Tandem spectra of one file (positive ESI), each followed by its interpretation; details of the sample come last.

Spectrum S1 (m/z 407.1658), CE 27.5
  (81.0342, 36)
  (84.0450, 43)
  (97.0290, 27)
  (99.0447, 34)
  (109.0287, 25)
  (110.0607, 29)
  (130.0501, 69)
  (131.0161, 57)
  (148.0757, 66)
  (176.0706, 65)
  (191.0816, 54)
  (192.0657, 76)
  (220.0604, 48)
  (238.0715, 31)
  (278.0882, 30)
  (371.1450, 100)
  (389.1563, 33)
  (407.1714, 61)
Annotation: Losses from the precursor: H2O to 389.1563, 2 H2O to 371.1450. Small ions: 130.0501 C5H8NO3+, 110.0607 C6H8NO+, 109.0287 C6H5O2+, 99.0447 C5H7O2+, 97.0290 C5H5O2+, 84.0450 C4H6NO+, 81.0342 C5H5O+.

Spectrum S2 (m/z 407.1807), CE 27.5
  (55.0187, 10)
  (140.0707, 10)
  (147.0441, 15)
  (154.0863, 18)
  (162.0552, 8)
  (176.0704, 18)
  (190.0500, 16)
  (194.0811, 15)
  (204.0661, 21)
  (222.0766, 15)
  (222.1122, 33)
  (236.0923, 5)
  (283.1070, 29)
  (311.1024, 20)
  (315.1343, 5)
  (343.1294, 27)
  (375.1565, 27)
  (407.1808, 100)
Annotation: Tentative composition C20H27N2O7+.
Peak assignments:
  407.1808: C20H27N2O7+ precursor
  375.1565: C19H23N2O6+ loss of CH4O
  343.1294: C18H19N2O5+ loss of C2H8O2
  315.1343: C17H19N2O4+ loss of C3H8O3
  311.1024: C17H15N2O4+ loss of C3H12O3
  236.0923: C12H14NO4+
  222.1122: C12H16NO3+
  222.0766: C11H12NO4+
  204.0661: C11H10NO3+
  194.0811: C10H12NO3+
  190.0500: C10H8NO3+
  176.0704: C10H10NO2+
  162.0552: C9H8NO2+
  154.0863: C8H12NO2+
  147.0441: C9H7O2+
  140.0707: C7H10NO2+
  55.0187: C3H3O+

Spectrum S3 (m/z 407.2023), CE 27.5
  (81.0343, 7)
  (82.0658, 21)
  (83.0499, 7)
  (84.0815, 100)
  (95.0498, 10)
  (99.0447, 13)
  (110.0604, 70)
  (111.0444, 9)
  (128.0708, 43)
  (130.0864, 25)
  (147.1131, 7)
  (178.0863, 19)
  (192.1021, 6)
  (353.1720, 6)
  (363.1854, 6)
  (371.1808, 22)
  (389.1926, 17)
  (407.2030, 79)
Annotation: Losses from the precursor: H2O to 389.1926, 2 H2O to 371.1808. Candidate ion formulas, none certain: C17H31N2O9+ 0.85. Top candidate: [M+H]+ of C17H30N2O9. If C17H31N2O9+: fragments: 389.1926 C17H29N2O8+, 371.1808 C17H27N2O7+, 353.1720 C17H25N2O6+, 192.1021 C11H14NO2+, 178.0863 C10H12NO2+, 147.1131 C6H15N2O2+, 130.0864 C6H12NO2+, 128.0708 C6H10NO2+, 111.0444 C6H7O2+, 110.0604 C6H8NO+, 99.0447 C5H7O2+, 95.0498 C6H7O+, 84.0815 C5H10N+, 83.0499 C5H7O+, 82.0658 C5H8N+, 81.0343 C5H5O+.

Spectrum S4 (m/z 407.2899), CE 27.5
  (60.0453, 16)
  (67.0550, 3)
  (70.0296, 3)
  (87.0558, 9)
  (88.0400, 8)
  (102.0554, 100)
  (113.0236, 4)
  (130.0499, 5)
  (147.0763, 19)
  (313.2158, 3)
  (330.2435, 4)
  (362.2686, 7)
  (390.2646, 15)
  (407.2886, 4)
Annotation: Ion C23H39N2O4+, likely [M+H]+ of C23H38N2O4; structure open. Class: Carboxylic acids and derivatives.
Peak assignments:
  407.2886: C23H39N2O4+ precursor
  390.2646: C23H36NO4+ loss of NH3
  362.2686: C22H36NO3+ loss of CH3NO
  330.2435: C21H32NO2+ loss of C2H7NO2
  147.0763: C5H11N2O3+
  130.0499: C5H8NO3+
  113.0236: C5H5O3+
  102.0554: C4H8NO2+
  88.0400: C3H6NO2+
  87.0558: C3H7N2O+
  60.0453: C2H6NO+

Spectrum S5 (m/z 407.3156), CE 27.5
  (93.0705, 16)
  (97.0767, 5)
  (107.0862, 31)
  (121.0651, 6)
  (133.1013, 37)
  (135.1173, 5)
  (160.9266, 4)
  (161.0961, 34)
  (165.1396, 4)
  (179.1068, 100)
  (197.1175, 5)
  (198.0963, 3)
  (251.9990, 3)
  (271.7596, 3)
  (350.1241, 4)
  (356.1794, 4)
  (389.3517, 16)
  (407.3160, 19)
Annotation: Ion C25H43O4+, likely [M+H]+ of C25H42O4; structure open.
Peak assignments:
  407.3160: C25H43O4+ precursor
  197.1175: C11H17O3+
  179.1068: C11H15O2+
  161.0961: C11H13O+
  135.1173: C10H15+
  133.1013: C10H13+
  121.0651: C8H9O+
  107.0862: C8H11+
  93.0705: C7H9+
Structure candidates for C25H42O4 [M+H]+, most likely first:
  CCCCCCCCCCCCCC(=O)OC1CC(C)(C)C2=CC(=O)OC2(C)C1 (in silico) (0.21)
  not listed (0.79)

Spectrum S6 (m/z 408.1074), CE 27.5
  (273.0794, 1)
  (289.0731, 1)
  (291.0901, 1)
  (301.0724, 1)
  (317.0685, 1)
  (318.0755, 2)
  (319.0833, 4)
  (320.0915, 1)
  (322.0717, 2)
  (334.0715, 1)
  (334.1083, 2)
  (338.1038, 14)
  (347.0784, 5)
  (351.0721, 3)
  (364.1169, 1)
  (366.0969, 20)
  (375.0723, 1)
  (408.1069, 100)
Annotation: Losses from the precursor: C2H2O to 366.0969, C2H2O3 to 334.1083. Candidate ion formulas, none certain: C22H18NO7+ 0.84; C14H22N3O9S+ 0.15. If C22H18NO7+: assigned ions: 366.0969 C20H16NO6+, 338.1038 C19H16NO5+, 334.1083 C20H16NO4+, 322.0717 C18H12NO5+, 318.0755 C19H12NO4+.

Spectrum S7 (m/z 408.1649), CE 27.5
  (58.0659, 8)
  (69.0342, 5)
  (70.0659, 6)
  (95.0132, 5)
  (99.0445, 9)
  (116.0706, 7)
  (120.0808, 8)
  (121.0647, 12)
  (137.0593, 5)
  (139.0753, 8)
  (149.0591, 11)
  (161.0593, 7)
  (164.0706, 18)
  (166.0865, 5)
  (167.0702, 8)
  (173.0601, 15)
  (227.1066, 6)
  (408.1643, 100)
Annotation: Tentative composition C20H26NO8+.
Peak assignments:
  408.1643: C20H26NO8+ precursor
  227.1066: C15H15O2+
  173.0601: C11H9O2+
  167.0702: C9H11O3+
  166.0865: C9H12NO2+
  164.0706: C9H10NO2+
  161.0593: C10H9O2+
  149.0591: C9H9O2+
  139.0753: C8H11O2+
  137.0593: C8H9O2+
  121.0647: C8H9O+
  120.0808: C8H10N+
  116.0706: C5H10NO2+
  99.0445: C5H7O2+
  95.0132: C5H3O2+
  70.0659: C4H8N+
  69.0342: C4H5O+
  58.0659: C3H8N+

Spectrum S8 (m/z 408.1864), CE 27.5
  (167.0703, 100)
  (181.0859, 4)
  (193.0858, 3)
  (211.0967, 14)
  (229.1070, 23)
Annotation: Tentatively COc1cc(CC(O)CO)cc(OC)c1OC1OC(CO)C(O)C(O)C1O or a related isomer (C17H26O10, [M+NH4]+).
Peak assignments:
  229.1070: C11H17O5+
  211.0967: C11H15O4+
  167.0703: C9H11O3+
Structure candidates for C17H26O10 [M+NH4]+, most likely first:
  COc1cc(CC(O)CO)cc(OC)c1OC1OC(CO)C(O)C(O)C1O (0.53)
  Todatriol glucoside, COc1cc(CC(O)COC2OC(CO)C(O)C(O)C2O)cc(O)c1OC (0.10)
  COc1cc(CC(O)COC2OC(CO)C(O)C(O)C2O)cc(OC)c1O (0.06)
  not listed (0.31)

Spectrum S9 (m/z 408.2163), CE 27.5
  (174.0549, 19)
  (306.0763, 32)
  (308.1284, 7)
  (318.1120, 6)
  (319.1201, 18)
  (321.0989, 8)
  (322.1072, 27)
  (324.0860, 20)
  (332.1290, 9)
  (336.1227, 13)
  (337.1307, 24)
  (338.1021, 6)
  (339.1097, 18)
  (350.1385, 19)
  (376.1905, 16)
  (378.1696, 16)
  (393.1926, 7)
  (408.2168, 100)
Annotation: The ion is C25H30NO4+.
Peak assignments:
  408.2168: C25H30NO4+ precursor
  393.1926: C24H27NO4+•
  378.1696: C23H24NO4+ loss of C2H6
  376.1905: C24H26NO3+ loss of CH4O
  350.1385: C21H20NO4+ loss of C4H10
  337.1307: C20H19NO4+•
  336.1227: C20H18NO4+ loss of C5H12
  322.1072: C19H16NO4+ loss of C6H14
  319.1201: C20H17NO3+•
  308.1284: C19H18NO3+
  174.0549: C10H8NO2+

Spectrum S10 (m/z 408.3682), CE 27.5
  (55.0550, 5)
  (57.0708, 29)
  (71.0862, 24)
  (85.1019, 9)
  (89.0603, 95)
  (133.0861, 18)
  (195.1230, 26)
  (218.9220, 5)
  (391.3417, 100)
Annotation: Tentatively 2-[2-[2-(2-tetradecoxyethoxy)ethoxy]ethoxy]ethanol, CCCCCCCCCCCCCCOCCOCCOCCOCCO or a related isomer (C22H46O5, [M+NH4]+).
Peak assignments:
  391.3417: C22H47O5+ loss of NH3
  195.1230: C8H19O5+
  85.1019: C6H13+
  71.0862: C5H11+
  57.0708: C4H9+
  55.0550: C4H7+
Structure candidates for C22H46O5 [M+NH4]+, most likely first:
  2-[2-[2-(2-tetradecoxyethoxy)ethoxy]ethoxy]ethanol, CCCCCCCCCCCCCCOCCOCCOCCOCCO (0.67)
  not listed (0.33)

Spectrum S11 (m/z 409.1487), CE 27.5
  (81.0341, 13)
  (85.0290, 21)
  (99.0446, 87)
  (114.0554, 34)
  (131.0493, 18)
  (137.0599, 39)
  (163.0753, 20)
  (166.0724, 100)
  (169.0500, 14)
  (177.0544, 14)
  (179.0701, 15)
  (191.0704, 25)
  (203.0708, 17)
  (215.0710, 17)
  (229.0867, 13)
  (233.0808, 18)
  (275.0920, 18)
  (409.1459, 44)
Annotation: Losses from the precursor: C6H12O6 to 229.0867. Small ions: 166.0724 C6H8N5O+, 114.0554 C5H8NO2+, 99.0446 C5H7O2+, 85.0290 C4H5O2+, 81.0341 C5H5O+.

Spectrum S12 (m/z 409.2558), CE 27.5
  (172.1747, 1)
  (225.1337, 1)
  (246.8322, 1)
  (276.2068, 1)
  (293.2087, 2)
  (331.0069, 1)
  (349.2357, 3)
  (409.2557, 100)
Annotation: Tentative composition C21H38NaO6+.
Peak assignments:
  409.2557: C21H38NaO6+ precursor
  349.2357: C19H34NaO4+ loss of C2H4O2
  293.2087: C16H30NaO3+
  225.1337: C9H21O6+

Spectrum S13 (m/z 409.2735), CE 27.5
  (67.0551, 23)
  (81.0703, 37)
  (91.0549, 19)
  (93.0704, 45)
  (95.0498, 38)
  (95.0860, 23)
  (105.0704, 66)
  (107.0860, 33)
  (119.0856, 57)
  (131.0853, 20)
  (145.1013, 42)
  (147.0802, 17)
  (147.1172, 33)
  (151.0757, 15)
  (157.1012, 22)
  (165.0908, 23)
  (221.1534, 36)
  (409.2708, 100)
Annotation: Candidate ion formulas, none certain: C27H37O3+ 0.88. If C27H37O3+: fragment formulas: 221.1534 C14H21O2+, 165.0908 C10H13O2+, 157.1012 C12H13+, 151.0757 C9H11O2+, 147.1172 C11H15+, 147.0802 C10H11O+, 145.1013 C11H13+, 131.0853 C10H11+, 119.0856 C9H11+, 107.0860 C8H11+, 105.0704 C8H9+, 95.0860 C7H11+, 95.0498 C6H7O+, 93.0704 C7H9+, 91.0549 C7H7+, 81.0703 C6H9+, 67.0551 C5H7+.

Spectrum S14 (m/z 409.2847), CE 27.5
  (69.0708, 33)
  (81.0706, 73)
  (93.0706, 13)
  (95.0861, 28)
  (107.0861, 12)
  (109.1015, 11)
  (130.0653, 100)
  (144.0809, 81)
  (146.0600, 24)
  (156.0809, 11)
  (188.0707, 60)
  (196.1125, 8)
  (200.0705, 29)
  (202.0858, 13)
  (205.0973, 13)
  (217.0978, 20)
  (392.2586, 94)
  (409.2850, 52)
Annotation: Likely 3-farnesyl-2,3-dihydro-2,N(alpha)-cyclo-tryptophan, CC(C)=CCCC(C)=CCCC(C)=CCC12CC(C(=O)O)NC1Nc1ccccc12 (C26H36N2O2, [M+H]+).
Peak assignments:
  409.2850: C26H37N2O2+ precursor
  392.2586: C26H34NO2+ loss of NH3
  217.0978: C12H13N2O2+ from *CC12CC(C(=O)O)NC1Nc1ccccc12
  205.0973: C11H13N2O2+ from *C12CC(C(=O)O)NC1Nc1ccccc12
  202.0858: C12H12NO2+
  200.0705: C12H10NO2+
  196.1125: C14H14N+
  188.0707: C11H10NO2+
  156.0809: C11H10N+
  146.0600: C9H8NO+
  144.0809: C10H10N+
  130.0653: C9H8N+
  109.1015: C8H13+
  107.0861: C8H11+
  95.0861: C7H11+
  93.0706: C7H9+
  81.0706: C6H9+
  69.0708: C5H9+ from *CC=C(C)C
Structure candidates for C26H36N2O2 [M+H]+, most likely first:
  3-farnesyl-2,3-dihydro-2,N(alpha)-cyclo-tryptophan, CC(C)=CCCC(C)=CCCC(C)=CCC12CC(C(=O)O)NC1Nc1ccccc12 (0.77)
  not listed (0.23)

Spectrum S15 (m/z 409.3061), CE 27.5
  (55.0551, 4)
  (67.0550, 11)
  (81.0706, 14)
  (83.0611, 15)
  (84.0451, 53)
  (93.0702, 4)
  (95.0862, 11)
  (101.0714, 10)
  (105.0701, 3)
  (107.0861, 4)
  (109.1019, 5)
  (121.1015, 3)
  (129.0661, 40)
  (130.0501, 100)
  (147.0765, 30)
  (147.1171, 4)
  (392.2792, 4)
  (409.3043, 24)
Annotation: A weak lead: FA 18:2 amide of glutamine, C23H40N2O4, [M+H]+.
Peak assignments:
  409.3043: C23H41N2O4+ precursor
  147.1171: C11H15+
  147.0765: C5H11N2O3+
  130.0501: C5H8NO3+
  129.0661: C5H9N2O2+
  109.1019: C8H13+
  101.0714: C4H9N2O+
  95.0862: C7H11+
  93.0702: C7H9+
  84.0451: C4H6NO+
  83.0611: C4H7N2+
  81.0706: C6H9+
  67.0550: C5H7+
  55.0551: C4H7+

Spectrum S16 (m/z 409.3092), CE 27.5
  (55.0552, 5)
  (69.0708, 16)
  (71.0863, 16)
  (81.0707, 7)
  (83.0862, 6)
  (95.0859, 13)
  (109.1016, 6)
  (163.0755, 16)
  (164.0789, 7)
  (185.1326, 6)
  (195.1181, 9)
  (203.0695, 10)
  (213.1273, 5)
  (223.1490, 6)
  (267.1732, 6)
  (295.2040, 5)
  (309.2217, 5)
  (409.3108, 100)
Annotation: Small ions: 109.1016 C8H13+, 95.0859 C7H11+, 83.0862 C6H11+.

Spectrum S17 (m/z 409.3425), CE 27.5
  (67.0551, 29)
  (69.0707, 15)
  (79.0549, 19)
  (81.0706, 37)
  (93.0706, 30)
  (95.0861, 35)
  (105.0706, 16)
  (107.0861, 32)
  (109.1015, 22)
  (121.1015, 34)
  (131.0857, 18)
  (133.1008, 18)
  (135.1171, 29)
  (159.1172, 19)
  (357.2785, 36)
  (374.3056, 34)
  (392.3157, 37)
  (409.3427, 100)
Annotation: Tentative composition C24H45N2O3+.
Peak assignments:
  409.3427: C24H45N2O3+ precursor
  392.3157: C24H42NO3+ loss of NH3
  374.3056: C24H40NO2+ loss of H2O + NH3
  159.1172: C12H15+
  135.1171: C10H15+
  133.1008: C10H13+
  131.0857: C10H11+
  121.1015: C9H13+
  109.1015: C8H13+
  107.0861: C8H11+
  105.0706: C8H9+
  95.0861: C7H11+
  93.0706: C7H9+
  81.0706: C6H9+
  79.0549: C6H7+
  69.0707: C5H9+
  67.0551: C5H7+

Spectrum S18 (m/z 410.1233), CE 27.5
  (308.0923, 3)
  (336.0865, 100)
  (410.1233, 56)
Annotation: Tentative composition C22H20NO7+.
Peak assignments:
  410.1233: C22H20NO7+ precursor
  336.0865: C19H14NO5+ loss of C3H6O2
Structure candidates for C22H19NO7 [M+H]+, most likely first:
  COCC1=CC(=O)c2c(cc3cc(OC)c4c(c3c2OC(C)=O)CN(C)C4=O)C1=O (0.11)
  not listed (0.89)

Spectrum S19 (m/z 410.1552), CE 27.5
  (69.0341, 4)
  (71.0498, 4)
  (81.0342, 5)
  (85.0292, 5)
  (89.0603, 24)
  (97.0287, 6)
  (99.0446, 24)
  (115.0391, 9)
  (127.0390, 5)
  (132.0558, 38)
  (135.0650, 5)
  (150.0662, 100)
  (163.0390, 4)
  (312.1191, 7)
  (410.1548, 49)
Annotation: Candidate ion formulas, none certain: C18H24N3O8+ 0.60. Top candidate: [M+H]+ of C18H23N3O8. If C18H24N3O8+: fragments: 312.1191 C13H18N3O6+, 150.0662 C7H8N3O+, 135.0650 C5H11O4+, 132.0558 C7H6N3+, 127.0390 C6H7O3+, 115.0391 C5H7O3+, 99.0446 C5H7O2+, 97.0287 C5H5O2+, 89.0603 C4H9O2+, 85.0292 C4H5O2+, 81.0342 C5H5O+, 69.0341 C4H5O+.

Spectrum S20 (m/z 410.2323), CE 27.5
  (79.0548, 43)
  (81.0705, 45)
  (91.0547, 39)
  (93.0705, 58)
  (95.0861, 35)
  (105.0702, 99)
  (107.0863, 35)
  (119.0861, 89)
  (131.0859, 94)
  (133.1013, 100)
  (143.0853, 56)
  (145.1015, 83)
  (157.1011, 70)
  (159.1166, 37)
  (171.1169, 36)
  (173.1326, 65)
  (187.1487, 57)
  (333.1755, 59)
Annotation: Candidate ion formulas, none certain: C25H32NO4+ 0.86. If C25H32NO4+: fragments: 187.1487 C14H19+, 173.1326 C13H17+, 171.1169 C13H15+, 159.1166 C12H15+, 157.1011 C12H13+, 145.1015 C11H13+, 143.0853 C11H11+, 133.1013 C10H13+, 131.0859 C10H11+, 119.0861 C9H11+, 107.0863 C8H11+, 105.0702 C8H9+, 95.0861 C7H11+, 93.0705 C7H9+, 91.0547 C7H7+, 81.0705 C6H9+, 79.0548 C6H7+.

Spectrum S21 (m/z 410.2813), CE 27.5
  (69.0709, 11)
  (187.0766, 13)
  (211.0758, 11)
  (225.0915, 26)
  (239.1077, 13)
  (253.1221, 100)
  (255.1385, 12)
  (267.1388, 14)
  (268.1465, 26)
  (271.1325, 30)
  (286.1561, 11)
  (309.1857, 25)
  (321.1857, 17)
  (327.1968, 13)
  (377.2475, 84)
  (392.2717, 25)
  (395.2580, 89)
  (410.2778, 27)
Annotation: Losses from the precursor: H2O to 392.2717. Candidate ion formulas, none certain: C23H41NO3P+ 0.17; C25H36N3O2+ 0.11.

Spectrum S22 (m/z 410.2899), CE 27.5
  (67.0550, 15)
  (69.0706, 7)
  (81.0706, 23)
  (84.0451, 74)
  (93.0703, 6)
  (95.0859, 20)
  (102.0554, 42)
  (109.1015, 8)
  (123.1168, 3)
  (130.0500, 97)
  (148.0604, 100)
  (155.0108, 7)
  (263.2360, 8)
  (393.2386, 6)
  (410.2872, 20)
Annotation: Ion C23H40NO5+, likely [M+H]+ of C23H39NO5; structure open. Class: Carboxylic acids and derivatives.
Peak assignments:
  410.2872: C23H40NO5+ precursor
  263.2360: C18H31O+
  148.0604: C5H10NO4+
  130.0500: C5H8NO3+
  109.1015: C8H13+
  102.0554: C4H8NO2+
  95.0859: C7H11+
  93.0703: C7H9+
  84.0451: C4H6NO+
  81.0706: C6H9+
  69.0706: C5H9+
  67.0550: C5H7+

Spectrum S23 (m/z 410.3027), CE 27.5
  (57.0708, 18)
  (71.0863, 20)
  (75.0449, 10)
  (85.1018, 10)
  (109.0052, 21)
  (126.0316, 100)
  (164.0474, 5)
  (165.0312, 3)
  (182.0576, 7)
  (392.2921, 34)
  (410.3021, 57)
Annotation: Tentative composition C20H45NO5P+.
Peak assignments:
  410.3021: C20H45NO5P+ precursor
  392.2921: C20H43NO4P+ loss of H2O
  182.0576: C5H13NO4P+
  164.0474: C5H11NO3P+
  126.0316: C2H9NO3P+
  109.0052: C2H6O3P+
  85.1018: C6H13+
  75.0449: C3H7O2+
  71.0863: C5H11+
  57.0708: C4H9+

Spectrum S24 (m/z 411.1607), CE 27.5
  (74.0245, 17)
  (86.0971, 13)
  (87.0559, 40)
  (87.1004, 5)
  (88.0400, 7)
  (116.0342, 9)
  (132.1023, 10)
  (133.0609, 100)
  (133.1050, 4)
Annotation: Losses from the precursor: C12H20O10 to 87.0559. Candidate ion formulas, none certain: C15H27N2O11+ 0.71. Top candidate: [M+H]+ of C15H26N2O11. If C15H27N2O11+: peaks explained: 133.0609 C4H9N2O3+, 132.1023 C6H14NO2+, 116.0342 C4H6NO3+, 88.0400 C3H6NO2+, 87.0559 C3H7N2O+, 86.0971 C5H12N+, 74.0245 C2H4NO2+.

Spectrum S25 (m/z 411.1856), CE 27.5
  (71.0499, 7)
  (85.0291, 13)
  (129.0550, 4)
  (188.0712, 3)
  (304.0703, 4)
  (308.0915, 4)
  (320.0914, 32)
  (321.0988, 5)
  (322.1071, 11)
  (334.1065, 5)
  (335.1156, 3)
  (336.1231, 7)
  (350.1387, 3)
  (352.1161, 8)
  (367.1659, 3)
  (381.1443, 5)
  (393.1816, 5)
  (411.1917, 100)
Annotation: Small ions: 129.0550 C6H9O3+, 85.0291 C4H5O2+.

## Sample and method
Study organism: Coptis chinensis
Acquired on: Q Exactive
Project: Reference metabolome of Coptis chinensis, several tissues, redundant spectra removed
